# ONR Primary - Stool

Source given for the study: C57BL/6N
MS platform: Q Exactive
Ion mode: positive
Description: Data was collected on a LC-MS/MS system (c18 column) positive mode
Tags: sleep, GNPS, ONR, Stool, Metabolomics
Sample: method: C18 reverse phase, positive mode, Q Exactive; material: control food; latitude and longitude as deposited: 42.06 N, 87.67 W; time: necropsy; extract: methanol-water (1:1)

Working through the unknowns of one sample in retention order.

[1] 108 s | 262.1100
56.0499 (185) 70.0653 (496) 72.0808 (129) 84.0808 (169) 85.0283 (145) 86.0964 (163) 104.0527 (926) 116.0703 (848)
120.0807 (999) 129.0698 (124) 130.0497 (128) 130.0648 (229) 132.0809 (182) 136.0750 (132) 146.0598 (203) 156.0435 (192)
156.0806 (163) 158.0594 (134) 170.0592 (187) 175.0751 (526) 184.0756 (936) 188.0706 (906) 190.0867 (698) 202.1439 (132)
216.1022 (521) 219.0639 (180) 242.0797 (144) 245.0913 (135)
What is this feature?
Fragments with one fitting formula: 156.0806 C11H10N+, 132.0809 C9H10N+, 130.0648 C9H8N+, 130.0497 C5H8NO3+, 129.0698 C10H9+, 120.0807 C8H10N+, 116.0703 C5H10NO2+, 86.0964 C5H12N+, 85.0283 C4H5O2+, 84.0808 C5H10N+, 72.0808 C4H10N+, 70.0653 C4H8N+, 56.0499 C3H6N+.

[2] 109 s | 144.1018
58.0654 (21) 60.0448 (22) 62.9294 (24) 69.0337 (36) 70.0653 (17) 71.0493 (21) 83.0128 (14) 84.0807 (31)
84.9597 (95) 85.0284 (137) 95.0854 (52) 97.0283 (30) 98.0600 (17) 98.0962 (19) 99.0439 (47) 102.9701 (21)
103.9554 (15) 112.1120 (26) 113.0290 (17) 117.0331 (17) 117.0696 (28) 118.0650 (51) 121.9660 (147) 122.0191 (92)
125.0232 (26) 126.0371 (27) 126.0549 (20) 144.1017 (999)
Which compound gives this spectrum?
Tentative composition C7H14NO2+. The call may need more than this one scan.

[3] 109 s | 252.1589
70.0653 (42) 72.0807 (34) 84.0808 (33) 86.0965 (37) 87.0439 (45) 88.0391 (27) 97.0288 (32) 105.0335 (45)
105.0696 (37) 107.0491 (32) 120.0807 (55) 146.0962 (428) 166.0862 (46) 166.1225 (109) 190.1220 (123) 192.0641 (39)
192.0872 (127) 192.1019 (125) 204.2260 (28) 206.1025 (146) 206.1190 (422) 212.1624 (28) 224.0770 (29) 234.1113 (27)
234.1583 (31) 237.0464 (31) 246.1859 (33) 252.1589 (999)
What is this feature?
C14H22NO3+; most likely C14H21NO3 as [M+H]+. No structure assigned. Estimated probability 0.74.
Peaks: 252.1589 C14H22NO3+ (precursor); 192.1019 C11H14NO2+ loss of C3H8O; 190.1220 C12H16NO+ loss of C2H6O2; 166.1225 C10H16NO+ loss of C4H6O2; 166.0862 C9H12NO2+ loss of C5H10O; 146.0962 C10H12N+; 120.0807 C8H10N+; 107.0491 C7H7O+; 105.0696 C8H9+; 105.0335 C7H5O+; 97.0288 C5H5O2+; 88.0391 C3H6NO2+; 87.0439 C4H7O2+; 86.0965 C5H12N+; 84.0808 C5H10N+; 72.0807 C4H10N+; 70.0653 C4H8N+

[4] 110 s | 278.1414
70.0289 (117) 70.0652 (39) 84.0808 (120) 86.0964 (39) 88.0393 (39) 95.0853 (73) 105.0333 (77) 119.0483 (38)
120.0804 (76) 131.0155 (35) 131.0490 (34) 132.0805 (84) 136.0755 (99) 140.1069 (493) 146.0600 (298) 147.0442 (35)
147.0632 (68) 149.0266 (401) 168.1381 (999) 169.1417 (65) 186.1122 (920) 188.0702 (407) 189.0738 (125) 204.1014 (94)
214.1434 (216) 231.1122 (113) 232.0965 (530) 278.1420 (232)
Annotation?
Fragments with one fitting formula: 168.1381 C10H18NO+, 140.1069 C8H14NO+, 132.0805 C9H10N+, 120.0804 C8H10N+, 95.0853 C7H11+, 84.0808 C5H10N+, 70.0289 C3H4NO+.

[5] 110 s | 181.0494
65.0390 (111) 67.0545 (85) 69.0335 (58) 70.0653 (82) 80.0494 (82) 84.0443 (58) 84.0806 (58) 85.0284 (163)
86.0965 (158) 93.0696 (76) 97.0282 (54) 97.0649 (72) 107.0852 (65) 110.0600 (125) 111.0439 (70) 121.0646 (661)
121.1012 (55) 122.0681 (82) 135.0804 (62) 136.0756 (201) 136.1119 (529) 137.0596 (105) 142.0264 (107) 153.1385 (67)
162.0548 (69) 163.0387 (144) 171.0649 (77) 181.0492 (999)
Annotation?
Neutral losses: H2O to 163.0387, CO2 to 137.0596. Fragments with one fitting formula: 121.0646 C8H9O+, 111.0439 C6H7O2+, 97.0282 C5H5O2+, 93.0696 C7H9+, 85.0284 C4H5O2+, 69.0335 C4H5O+, 67.0545 C5H7+, 65.0390 C5H5+.

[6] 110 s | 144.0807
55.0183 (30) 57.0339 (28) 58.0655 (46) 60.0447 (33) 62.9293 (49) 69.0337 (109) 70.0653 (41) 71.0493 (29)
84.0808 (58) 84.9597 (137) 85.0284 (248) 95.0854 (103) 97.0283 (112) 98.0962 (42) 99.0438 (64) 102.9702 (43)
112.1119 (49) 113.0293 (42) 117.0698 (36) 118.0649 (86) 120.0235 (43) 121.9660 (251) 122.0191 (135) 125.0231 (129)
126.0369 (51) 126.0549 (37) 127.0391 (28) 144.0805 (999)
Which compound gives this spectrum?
Ion formula C10H10N+; adduct and structure open. Possibly formed in the source.

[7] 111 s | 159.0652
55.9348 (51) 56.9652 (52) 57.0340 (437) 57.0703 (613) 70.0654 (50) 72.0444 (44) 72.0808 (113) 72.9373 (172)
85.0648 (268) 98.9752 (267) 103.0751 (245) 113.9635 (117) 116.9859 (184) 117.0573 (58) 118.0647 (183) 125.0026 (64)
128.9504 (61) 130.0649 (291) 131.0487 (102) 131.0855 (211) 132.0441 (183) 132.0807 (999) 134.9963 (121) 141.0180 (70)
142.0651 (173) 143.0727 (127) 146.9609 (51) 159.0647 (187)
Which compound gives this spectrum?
Ion formula C7H11O4+; adduct and structure open. This scan alone may not settle the call.

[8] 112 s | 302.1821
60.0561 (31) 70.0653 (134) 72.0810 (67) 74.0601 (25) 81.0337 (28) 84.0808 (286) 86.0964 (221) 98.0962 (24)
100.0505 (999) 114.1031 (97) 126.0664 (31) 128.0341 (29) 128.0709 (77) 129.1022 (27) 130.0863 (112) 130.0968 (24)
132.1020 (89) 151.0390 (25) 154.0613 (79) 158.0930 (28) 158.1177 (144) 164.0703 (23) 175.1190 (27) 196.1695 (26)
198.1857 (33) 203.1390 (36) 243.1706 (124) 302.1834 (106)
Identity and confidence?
Tentative composition C12H24N5O4+. Estimated probability 0.50.
Peaks: 302.1834 C12H24N5O4+ (precursor); 158.1177 C8H16NO2+; 154.0613 C6H8N3O2+; 132.1020 C6H14NO2+; 130.0863 C6H12NO2+; 128.0709 C6H10NO2+; 114.1031 C5H12N3+; 100.0505 C3H6N3O+; 86.0964 C5H12N+; 84.0808 C5H10N+; 72.0810 C4H10N+; 70.0653 C4H8N+

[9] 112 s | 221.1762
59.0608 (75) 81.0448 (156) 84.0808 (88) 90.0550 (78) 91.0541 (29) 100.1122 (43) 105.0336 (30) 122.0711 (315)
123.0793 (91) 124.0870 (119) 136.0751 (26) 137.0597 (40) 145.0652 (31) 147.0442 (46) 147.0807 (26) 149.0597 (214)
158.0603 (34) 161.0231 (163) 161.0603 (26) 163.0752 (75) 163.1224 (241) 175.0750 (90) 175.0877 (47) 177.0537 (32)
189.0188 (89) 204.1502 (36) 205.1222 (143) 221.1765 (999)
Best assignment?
Neutral losses: NH3 to 204.1502. Fragments with one fitting formula: 163.1224 C10H15N2+, 124.0870 C6H10N3+, 122.0711 C6H8N3+, 100.1122 C6H14N+, 84.0808 C5H10N+, 81.0448 C4H5N2+, 59.0608 C2H7N2+.

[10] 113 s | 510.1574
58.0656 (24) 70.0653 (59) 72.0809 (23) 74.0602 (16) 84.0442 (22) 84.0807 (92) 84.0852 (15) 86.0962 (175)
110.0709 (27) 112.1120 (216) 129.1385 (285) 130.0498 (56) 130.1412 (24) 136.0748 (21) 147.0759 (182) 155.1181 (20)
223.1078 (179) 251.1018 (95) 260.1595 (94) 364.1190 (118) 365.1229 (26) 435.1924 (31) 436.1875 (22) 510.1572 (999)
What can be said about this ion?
Fragments with one fitting formula: 155.1181 C8H15N2O+, 147.0759 C5H11N2O3+, 130.0498 C5H8NO3+, 129.1385 C7H17N2+, 112.1120 C7H14N+, 110.0709 C5H8N3+, 86.0962 C5H12N+, 84.0807 C5H10N+, 84.0442 C4H6NO+, 74.0602 C3H8NO+, 72.0809 C4H10N+, 70.0653 C4H8N+, 58.0656 C3H8N+.

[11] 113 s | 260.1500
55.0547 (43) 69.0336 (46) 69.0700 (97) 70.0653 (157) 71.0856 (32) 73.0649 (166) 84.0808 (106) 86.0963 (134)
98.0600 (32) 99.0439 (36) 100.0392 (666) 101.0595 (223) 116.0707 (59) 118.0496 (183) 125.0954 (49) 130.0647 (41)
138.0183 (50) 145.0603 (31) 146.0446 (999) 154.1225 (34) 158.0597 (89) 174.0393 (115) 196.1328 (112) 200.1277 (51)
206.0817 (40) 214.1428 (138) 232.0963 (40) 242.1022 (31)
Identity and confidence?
Tentative composition C12H22NO5+. Estimated probability 0.73.
Peaks: 214.1428 C11H20NO3+ loss of CH2O2; 200.1277 C10H18NO3+ loss of C2H4O2; 196.1328 C11H18NO2+ loss of CH2O2 + H2O; 174.0393 C6H8NO5+ loss of C6H14; 158.0597 C10H8NO+; 146.0446 C5H8NO4+; 138.0183 C6H4NO3+; 130.0647 C9H8N+; 125.0954 C8H13O+; 118.0496 C4H8NO3+; 116.0707 C5H10NO2+; 101.0595 C5H9O2+; 100.0392 C4H6NO2+; 86.0963 C5H12N+; 84.0808 C5H10N+; 73.0649 C4H9O+; 70.0653 C4H8N+; 69.0700 C5H9+; 69.0336 C4H5O+; 55.0547 C4H7+

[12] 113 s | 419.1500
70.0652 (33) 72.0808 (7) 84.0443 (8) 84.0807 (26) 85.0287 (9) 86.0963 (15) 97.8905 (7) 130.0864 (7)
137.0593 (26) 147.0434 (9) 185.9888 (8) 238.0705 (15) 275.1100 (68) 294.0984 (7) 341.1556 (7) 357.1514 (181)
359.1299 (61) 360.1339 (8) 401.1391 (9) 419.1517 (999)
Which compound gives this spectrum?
Neutral losses: C2H4O2 to 359.1299. Fragments with one fitting formula: 86.0963 C5H12N+, 84.0807 C5H10N+, 70.0652 C4H8N+.

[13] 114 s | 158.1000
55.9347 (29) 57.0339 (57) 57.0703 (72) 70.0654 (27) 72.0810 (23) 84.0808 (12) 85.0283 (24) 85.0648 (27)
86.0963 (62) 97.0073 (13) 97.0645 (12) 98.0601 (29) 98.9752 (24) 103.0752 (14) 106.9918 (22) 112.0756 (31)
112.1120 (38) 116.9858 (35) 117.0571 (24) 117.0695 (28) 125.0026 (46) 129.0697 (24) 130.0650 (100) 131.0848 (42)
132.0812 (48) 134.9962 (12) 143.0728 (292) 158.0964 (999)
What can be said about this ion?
Fragments with one fitting formula: 112.1120 C7H14N+, 86.0963 C5H12N+, 72.0810 C4H10N+, 70.0654 C4H8N+, 57.0703 C4H9+.

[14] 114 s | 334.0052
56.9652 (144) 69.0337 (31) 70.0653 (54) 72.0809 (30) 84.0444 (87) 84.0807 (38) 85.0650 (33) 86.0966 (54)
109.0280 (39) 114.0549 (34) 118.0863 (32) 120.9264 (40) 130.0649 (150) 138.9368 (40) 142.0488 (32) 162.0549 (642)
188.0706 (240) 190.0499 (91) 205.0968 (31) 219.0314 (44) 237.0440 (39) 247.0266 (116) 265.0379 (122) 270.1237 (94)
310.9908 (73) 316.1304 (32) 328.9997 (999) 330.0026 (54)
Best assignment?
Fragments with one fitting formula: 130.0649 C9H8N+, 86.0966 C5H12N+, 84.0444 C4H6NO+, 70.0653 C4H8N+.

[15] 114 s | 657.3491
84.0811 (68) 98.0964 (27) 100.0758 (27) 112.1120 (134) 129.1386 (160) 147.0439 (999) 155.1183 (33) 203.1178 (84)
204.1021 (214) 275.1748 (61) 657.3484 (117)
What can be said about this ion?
Tentative composition C34H49N4O9+. Estimated probability 0.74.
Chance of each structure for C34H48N4O9 [M+H]+: 0.11 O=C1CC(c2ccc(O)cc2)NCCCNCCCCN(C(=O)C=Cc2ccc(OC3OC(CO)C(O)C(O)C3O)cc2)CCCN1 (in silico); 0.03 O=C1CC(c2ccc(OC3OC(CO)C(O)C(O)C3O)cc2)NCCCNCCCCN(C(=O)C=Cc2ccc(O)cc2)CCCN1 (in silico); 0.86 something else
Peaks: 657.3484 C34H49N4O9+ (precursor); 275.1748 C16H23N2O2+; 204.1021 C12H14NO2+; 203.1178 C12H15N2O+; 147.0439 C9H7O2+; 129.1386 C7H17N2+; 112.1120 C7H14N+; 84.0811 C5H10N+

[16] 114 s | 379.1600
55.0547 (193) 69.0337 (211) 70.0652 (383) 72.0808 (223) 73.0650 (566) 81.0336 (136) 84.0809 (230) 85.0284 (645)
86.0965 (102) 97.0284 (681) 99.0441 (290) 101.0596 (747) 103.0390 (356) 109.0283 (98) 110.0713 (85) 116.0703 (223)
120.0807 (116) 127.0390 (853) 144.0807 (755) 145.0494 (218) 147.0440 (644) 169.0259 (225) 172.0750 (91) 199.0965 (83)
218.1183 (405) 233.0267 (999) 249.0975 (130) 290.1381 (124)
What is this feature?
Neutral losses: C12H20O10 to 55.0547. Fragments with one fitting formula: 145.0494 C6H9O4+, 144.0807 C10H10N+, 127.0390 C6H7O3+, 120.0807 C8H10N+, 116.0703 C5H10NO2+, 110.0713 C5H8N3+, 109.0283 C6H5O2+, 103.0390 C4H7O3+, 101.0596 C5H9O2+, 99.0441 C5H7O2+, 97.0284 C5H5O2+, 86.0965 C5H12N+, 85.0284 C4H5O2+, 84.0809 C5H10N+, 81.0336 C5H5O+, 73.0650 C4H9O+, 72.0808 C4H10N+, 70.0652 C4H8N+, 69.0337 C4H5O+, 55.0547 C4H7+.

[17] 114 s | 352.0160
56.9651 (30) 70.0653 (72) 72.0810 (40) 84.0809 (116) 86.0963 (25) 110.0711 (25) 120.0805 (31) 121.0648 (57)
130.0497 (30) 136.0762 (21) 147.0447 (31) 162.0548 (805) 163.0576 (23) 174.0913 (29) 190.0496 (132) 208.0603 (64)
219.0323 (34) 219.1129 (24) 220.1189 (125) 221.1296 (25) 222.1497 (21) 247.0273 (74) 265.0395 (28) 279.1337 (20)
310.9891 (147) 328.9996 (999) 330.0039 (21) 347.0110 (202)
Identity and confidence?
Fragments with one fitting formula: 121.0648 C8H9O+, 84.0809 C5H10N+, 70.0653 C4H8N+.

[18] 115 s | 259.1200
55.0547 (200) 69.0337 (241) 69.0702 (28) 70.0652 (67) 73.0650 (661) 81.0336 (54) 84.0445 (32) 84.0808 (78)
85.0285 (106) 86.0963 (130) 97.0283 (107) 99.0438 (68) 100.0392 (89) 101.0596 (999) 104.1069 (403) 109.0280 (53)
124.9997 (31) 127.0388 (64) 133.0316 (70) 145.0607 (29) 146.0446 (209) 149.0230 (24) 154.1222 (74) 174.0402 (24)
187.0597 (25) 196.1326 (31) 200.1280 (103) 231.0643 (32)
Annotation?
Fragments with one fitting formula: 154.1222 C9H16NO+, 109.0280 C6H5O2+, 104.1069 C5H14NO+, 101.0596 C5H9O2+, 100.0392 C4H6NO2+, 99.0438 C5H7O2+, 97.0283 C5H5O2+, 86.0963 C5H12N+, 85.0285 C4H5O2+, 84.0808 C5H10N+, 81.0336 C5H5O+, 73.0650 C4H9O+, 70.0652 C4H8N+, 69.0337 C4H5O+, 55.0547 C4H7+.

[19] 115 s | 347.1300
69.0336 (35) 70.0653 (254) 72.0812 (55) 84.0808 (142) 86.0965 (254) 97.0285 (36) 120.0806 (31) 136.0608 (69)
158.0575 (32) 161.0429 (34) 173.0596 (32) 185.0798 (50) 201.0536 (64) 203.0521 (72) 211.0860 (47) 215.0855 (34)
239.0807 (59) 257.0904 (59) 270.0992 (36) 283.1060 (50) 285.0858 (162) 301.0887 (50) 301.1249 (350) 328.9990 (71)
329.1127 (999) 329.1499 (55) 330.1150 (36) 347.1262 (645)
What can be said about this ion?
Neutral losses: CH2O2 to 301.1249. Fragments with one fitting formula: 86.0965 C5H12N+, 84.0808 C5H10N+, 72.0812 C4H10N+, 70.0653 C4H8N+.
